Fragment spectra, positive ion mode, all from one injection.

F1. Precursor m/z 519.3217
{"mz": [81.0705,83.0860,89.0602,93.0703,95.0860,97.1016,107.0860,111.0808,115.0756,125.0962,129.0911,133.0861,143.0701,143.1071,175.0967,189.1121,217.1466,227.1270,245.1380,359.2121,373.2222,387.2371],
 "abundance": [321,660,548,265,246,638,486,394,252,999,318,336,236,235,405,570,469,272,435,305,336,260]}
Candidate ion formulas, none certain: C24H47N4O6S+, score 0.15. Small ions: 129.0911 C7H13O2+, 125.0962 C8H13O+, 111.0808 C7H11O+, 107.0860 C8H11+, 97.1016 C7H13+, 89.0602 C4H9O2+, 83.0860 C6H11+, 81.0705 C6H9+. It comes off at 4.3 min.

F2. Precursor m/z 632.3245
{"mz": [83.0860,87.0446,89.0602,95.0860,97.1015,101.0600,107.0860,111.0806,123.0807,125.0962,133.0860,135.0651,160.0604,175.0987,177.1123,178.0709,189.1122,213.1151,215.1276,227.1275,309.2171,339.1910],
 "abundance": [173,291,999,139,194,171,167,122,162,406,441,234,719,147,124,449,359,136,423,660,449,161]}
Small ions: 125.0962 C8H13O+, 123.0807 C8H11O+, 107.0860 C8H11+, 101.0600 C5H9O2+, 97.1015 C7H13+, 89.0602 C4H9O2+, 87.0446 C4H7O2+, 83.0860 C6H11+. It comes off at 4.3 min.

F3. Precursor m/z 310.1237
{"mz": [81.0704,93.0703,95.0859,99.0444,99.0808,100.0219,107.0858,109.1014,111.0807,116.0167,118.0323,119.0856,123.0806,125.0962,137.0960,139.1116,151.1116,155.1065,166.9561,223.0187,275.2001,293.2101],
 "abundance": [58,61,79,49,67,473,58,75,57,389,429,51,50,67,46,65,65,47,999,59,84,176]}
Small ions: 125.0962 C8H13O+, 111.0807 C7H11O+, 109.1014 C8H13+, 107.0858 C8H11+, 99.0808 C6H11O+, 95.0859 C7H11+, 93.0703 C7H9+, 81.0704 C6H9+. It comes off at 4.2 min.

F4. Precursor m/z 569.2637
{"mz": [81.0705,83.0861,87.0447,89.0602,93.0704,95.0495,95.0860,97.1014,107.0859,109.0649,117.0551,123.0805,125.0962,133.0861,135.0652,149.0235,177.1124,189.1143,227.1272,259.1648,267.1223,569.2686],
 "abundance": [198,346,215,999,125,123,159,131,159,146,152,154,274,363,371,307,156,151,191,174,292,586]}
Small ions: 125.0962 C8H13O+, 123.0805 C8H11O+, 107.0859 C8H11+, 95.0860 C7H11+, 89.0602 C4H9O2+, 87.0447 C4H7O2+, 83.0861 C6H11+, 81.0705 C6H9+. It comes off at 4.3 min.

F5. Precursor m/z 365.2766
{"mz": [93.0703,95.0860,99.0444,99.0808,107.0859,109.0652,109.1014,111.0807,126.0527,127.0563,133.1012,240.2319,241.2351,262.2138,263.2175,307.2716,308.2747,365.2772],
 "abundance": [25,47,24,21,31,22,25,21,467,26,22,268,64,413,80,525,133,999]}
Assigned ions: 307.2716 C17H36N2NaO+, 262.2138 C15H29NNaO+, 240.2319 C15H30NO+, 126.0527 C4H9NNaO2+, 107.0859 C8H11+, 95.0860 C7H11+. [M+Na]+ of C19H38N2O3; probably Lauramidopropyl betaine, CCCCCCCCCCCC(=O)NCCC[N+](C)(C)CC(=O)[O-] or a near isomer. It comes off at 4.3 min.
Ranked candidates for C19H38N2O3 [M+Na]+: Lauramidopropyl betaine, CCCCCCCCCCCC(=O)NCCC[N+](C)(C)CC(=O)[O-], p=84%; none of these, p=16%

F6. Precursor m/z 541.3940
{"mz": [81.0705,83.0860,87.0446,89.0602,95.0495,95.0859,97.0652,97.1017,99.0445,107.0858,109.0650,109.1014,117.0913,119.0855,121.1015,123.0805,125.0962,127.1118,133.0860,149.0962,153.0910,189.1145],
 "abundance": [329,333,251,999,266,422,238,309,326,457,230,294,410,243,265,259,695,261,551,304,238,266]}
Tentatively PPG (9), CC(O)COC(C)COC(C)COC(C)COC(C)COC(C)COC(C)COC(C)COC(C)CO (C27H56O10, [M+H]+). Class: Organooxygen compounds. This scan alone may not settle the call. It comes off at 4.3 min.
Ranked candidates for C27H56O10 [M+H]+: PPG (9), CC(O)COC(C)COC(C)COC(C)COC(C)COC(C)COC(C)COC(C)COC(C)CO, p=60%; none of these, p=40%

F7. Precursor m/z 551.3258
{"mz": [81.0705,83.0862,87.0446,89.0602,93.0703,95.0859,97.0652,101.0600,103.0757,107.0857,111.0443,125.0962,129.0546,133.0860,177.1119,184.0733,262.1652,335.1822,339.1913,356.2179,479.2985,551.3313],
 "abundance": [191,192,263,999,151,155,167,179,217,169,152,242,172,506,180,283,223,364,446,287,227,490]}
Small ions: 129.0546 C6H9O3+, 125.0962 C8H13O+, 103.0757 C5H11O2+, 101.0600 C5H9O2+, 89.0602 C4H9O2+, 87.0446 C4H7O2+, 83.0862 C6H11+, 81.0705 C6H9+. It comes off at 4.2 min.

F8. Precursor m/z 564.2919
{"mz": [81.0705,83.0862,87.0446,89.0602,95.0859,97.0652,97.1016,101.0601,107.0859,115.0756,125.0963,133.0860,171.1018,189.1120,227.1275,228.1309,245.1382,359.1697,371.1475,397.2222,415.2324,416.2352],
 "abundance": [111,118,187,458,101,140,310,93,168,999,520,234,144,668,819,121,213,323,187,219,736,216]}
Candidate ion formulas, none certain: C28H42N3O9+, score 0.32. Small ions: 171.1018 C9H15O3+, 125.0963 C8H13O+, 115.0756 C6H11O2+, 107.0859 C8H11+, 97.1016 C7H13+, 97.0652 C6H9O+, 89.0602 C4H9O2+, 87.0446 C4H7O2+. It comes off at 4.3 min.

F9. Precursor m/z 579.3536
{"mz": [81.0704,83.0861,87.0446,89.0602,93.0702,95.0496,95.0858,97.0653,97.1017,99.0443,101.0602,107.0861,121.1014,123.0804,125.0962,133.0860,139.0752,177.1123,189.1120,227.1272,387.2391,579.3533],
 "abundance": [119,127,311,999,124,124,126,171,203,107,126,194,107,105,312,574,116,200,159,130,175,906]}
Candidate ion formulas, none certain: C32H51O9+, score 0.55. Under C32H51O9+: peaks explained: 125.0962 C8H13O+, 87.0446 C4H7O2+. It comes off at 4.2 min.

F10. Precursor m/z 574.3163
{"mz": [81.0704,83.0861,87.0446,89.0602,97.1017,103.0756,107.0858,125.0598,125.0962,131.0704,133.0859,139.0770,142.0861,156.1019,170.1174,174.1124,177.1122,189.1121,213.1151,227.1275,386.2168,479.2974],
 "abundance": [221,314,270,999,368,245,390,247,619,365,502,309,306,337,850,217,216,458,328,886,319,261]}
Small ions: 131.0704 C6H11O3+, 125.0962 C8H13O+, 125.0598 C7H9O2+, 107.0858 C8H11+, 97.1017 C7H13+, 89.0602 C4H9O2+, 87.0446 C4H7O2+, 83.0861 C6H11+. It comes off at 4.3 min.

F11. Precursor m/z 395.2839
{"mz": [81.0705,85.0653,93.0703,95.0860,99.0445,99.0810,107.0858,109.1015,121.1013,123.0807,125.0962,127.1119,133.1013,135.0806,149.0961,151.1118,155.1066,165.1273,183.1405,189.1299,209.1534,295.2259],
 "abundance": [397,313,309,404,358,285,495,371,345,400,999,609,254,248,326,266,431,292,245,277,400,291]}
Small ions: 155.1066 C9H15O2+, 127.1119 C8H15O+, 125.0962 C8H13O+, 123.0807 C8H11O+, 109.1015 C8H13+, 107.0858 C8H11+, 95.0860 C7H11+, 81.0705 C6H9+. It comes off at 4.2 min.

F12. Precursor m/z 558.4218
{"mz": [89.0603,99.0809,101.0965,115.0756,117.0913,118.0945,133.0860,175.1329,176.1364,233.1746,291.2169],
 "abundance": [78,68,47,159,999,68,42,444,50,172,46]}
Fragment formulas: 233.1746 C12H25O4+, 175.1329 C9H19O3+, 117.0913 C6H13O2+. Tentatively PPG (9), CC(O)COC(C)COC(C)COC(C)COC(C)COC(C)COC(C)COC(C)COC(C)CO (C27H56O10, [M+NH4]+). Class: Organooxygen compounds. It comes off at 4.3 min.
Ranked candidates for C27H56O10 [M+NH4]+: PPG (9), CC(O)COC(C)COC(C)COC(C)COC(C)COC(C)COC(C)COC(C)COC(C)CO, p=65%; none of these, p=35%

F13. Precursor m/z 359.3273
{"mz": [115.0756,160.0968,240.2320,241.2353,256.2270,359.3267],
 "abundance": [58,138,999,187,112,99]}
Main product ions: 256.2270 C15H30NO2+, 240.2320 C15H30NO+, 160.0968 C7H14NO3+, 115.0756 C6H11O2+. [M]+ of C20H43N2O3; probably CCCCCCCCCCCC(=O)NCCC[N+](C)(C)CC(O)CO or a near isomer. Class: Fatty Acyls. It comes off at 4.2 min.
Ranked candidates for C20H43N2O3 [M]+: CCCCCCCCCCCC(=O)NCCC[N+](C)(C)CC(O)CO, p=73%; none of these, p=27%

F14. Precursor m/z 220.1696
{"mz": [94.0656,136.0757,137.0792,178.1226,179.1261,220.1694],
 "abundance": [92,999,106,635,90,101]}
Main product ions: 178.1226 C11H16NO+, 136.0757 C8H10NO+, 94.0656 C6H8N+. Likely N-[2,6-di(propan-2-yl)phenyl]acetamide, CC(=O)Nc1c(C(C)C)cccc1C(C)C (C14H21NO, [M+H]+). Class: Benzene and substituted derivatives. It comes off at 4.2 min.
Ranked candidates for C14H21NO [M+H]+: N-[2,6-di(propan-2-yl)phenyl]acetamide, CC(=O)Nc1c(C(C)C)cccc1C(C)C, p=77%; none of these, p=23%

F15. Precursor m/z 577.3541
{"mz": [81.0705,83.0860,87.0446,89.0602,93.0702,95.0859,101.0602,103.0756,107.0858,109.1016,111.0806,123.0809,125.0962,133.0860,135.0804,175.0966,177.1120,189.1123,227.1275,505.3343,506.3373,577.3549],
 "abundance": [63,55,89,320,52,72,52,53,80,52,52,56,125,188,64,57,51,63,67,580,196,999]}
Tentative composition C40H46N2Na+. This ion alone may not settle the call. Much of the strong signal is not assigned to this ion. It comes off at 4.3 min.

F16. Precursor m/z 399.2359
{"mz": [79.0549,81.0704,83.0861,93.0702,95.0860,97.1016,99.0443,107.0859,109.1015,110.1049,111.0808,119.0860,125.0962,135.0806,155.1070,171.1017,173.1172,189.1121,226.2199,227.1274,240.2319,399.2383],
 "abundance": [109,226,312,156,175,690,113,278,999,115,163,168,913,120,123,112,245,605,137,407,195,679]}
Assigned ions: 125.0962 C8H13O+, 109.1015 C8H13+, 97.1016 C7H13+. Likely formula C21H34O7 ([M+H]+, ion C21H35O7+). It comes off at 4.3 min.

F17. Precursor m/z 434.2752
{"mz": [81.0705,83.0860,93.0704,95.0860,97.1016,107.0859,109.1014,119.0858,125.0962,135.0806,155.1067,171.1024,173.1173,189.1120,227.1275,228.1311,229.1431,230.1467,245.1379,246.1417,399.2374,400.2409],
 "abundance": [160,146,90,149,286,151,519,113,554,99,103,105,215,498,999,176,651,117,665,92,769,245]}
Fragment formulas: 399.2374 C21H35O7+, 245.1379 C12H21O5+, 229.1431 C12H21O4+, 227.1275 C12H19O4+. Likely formula C21H36O8 ([M+NH4]+, ion C21H40NO8+). It comes off at 4.3 min.

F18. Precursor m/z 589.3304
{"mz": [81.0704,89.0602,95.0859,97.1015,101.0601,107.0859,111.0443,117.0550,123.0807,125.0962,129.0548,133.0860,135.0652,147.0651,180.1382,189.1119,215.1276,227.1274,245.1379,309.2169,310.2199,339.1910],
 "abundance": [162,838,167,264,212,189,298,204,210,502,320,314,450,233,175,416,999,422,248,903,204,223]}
Small ions: 129.0548 C6H9O3+, 125.0962 C8H13O+, 123.0807 C8H11O+, 117.0550 C5H9O3+, 111.0443 C6H7O2+, 101.0601 C5H9O2+, 97.1015 C7H13+, 89.0602 C4H9O2+. It comes off at 4.3 min.

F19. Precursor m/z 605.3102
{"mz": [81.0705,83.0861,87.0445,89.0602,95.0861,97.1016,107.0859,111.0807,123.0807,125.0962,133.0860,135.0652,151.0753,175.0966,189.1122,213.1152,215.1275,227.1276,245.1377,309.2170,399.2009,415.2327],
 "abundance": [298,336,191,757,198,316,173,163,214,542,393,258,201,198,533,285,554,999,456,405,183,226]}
Small ions: 125.0962 C8H13O+, 123.0807 C8H11O+, 97.1016 C7H13+, 95.0861 C7H11+, 89.0602 C4H9O2+, 87.0445 C4H7O2+, 83.0861 C6H11+, 81.0705 C6H9+. It comes off at 4.3 min.

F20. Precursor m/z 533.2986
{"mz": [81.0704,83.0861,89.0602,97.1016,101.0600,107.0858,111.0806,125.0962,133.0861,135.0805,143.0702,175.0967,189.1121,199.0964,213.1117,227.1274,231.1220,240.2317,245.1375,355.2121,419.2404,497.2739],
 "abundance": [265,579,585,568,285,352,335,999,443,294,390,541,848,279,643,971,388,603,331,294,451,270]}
Small ions: 135.0805 C9H11O+, 125.0962 C8H13O+, 111.0806 C7H11O+, 107.0858 C8H11+, 101.0600 C5H9O2+, 97.1016 C7H13+, 89.0602 C4H9O2+, 83.0861 C6H11+. It comes off at 4.3 min.

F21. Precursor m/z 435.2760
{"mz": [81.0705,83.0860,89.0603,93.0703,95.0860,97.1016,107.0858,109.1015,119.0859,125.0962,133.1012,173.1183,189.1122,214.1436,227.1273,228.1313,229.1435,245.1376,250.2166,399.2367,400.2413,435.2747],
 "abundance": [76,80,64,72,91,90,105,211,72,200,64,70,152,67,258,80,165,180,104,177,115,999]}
Tentative composition C21H40NO8+. What was isolated is the M+1 isotope of that ion. It comes off at 4.3 min.

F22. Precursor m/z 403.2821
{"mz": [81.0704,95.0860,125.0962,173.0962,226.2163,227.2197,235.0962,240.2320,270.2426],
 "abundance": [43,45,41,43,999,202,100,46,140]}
Peaks explained: 270.2426 C16H32NO2+, 240.2320 C15H30NO+, 226.2163 C14H28NO+. Tentative composition C20H39N2O6+. It comes off at 4.2 min.
Ranked candidates for C20H38N2O6 [M+H]+: CCCCCCCCCCCC(=O)N(CCO)CCN(CC(=O)O)CC(=O)O, p=28%; CCCCCCCCCCCC(=O)NCCN(CCOCC(=O)O)CC(=O)O, p=10%; none of these, p=62%

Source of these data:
MS platform: Q Exactive
Study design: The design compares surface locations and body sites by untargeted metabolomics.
Run type: blank
Data set: MS Human habitat Group 3
MassIVE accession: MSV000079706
